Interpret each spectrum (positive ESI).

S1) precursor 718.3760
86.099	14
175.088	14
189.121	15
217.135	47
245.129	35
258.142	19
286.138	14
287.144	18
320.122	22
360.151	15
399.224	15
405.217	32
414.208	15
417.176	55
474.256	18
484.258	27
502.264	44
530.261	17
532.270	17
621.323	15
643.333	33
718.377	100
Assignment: No confident formula. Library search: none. tR 3.9 min.

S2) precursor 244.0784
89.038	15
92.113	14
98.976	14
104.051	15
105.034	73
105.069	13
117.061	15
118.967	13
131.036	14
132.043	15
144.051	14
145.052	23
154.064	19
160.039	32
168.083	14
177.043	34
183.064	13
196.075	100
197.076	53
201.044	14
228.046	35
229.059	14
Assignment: Losses from the precursor: CH4S to 196.075. Fragments with one fitting formula: 89.038 C7H5+. No confident formula. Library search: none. tR 4.3 min.

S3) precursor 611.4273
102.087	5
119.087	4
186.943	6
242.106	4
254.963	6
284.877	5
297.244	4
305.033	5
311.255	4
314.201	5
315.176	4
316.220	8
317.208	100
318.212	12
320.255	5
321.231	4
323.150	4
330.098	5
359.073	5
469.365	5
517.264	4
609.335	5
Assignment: Tentative formulas, best first: C33H59N2O8+, score 0.09. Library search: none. tR 7.2 min.

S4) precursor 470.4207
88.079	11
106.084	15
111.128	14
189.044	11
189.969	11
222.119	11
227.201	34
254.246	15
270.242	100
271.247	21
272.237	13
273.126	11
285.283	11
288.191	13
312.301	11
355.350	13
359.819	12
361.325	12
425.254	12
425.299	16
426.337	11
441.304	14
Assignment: Composition C28H56NO4+; not identified further. tR 10.2 min.

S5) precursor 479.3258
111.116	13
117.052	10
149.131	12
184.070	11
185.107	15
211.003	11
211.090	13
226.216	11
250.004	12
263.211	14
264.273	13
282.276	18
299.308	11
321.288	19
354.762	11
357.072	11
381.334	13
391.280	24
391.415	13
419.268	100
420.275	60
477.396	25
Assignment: Fragments with one fitting formula: 111.116 C8H15+. No confident formula. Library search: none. tR 11.0 min.

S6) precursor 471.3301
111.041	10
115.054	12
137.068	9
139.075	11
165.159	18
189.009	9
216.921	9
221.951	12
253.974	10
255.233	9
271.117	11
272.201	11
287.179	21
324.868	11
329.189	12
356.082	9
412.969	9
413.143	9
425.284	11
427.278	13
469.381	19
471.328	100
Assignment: Fragments with one fitting formula: 115.054 C9H7+. No confident formula. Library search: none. tR 11.5 min.

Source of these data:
Source given for the study: Homo sapiens
MS platform: maXis
Preparation in this study: Isolates cultured in artificial sputum medium in multiwell plates, extracted and analysed by LC-MS/MS on a maXis qTOF.
Study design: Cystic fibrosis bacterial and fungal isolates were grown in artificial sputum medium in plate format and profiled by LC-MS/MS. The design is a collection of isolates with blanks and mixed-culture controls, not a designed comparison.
Medium: artificial sputum medium
Material: culture
Project: CF Strains ASM Media
Keywords: Cystic Fibrosis, isolates, pathogen
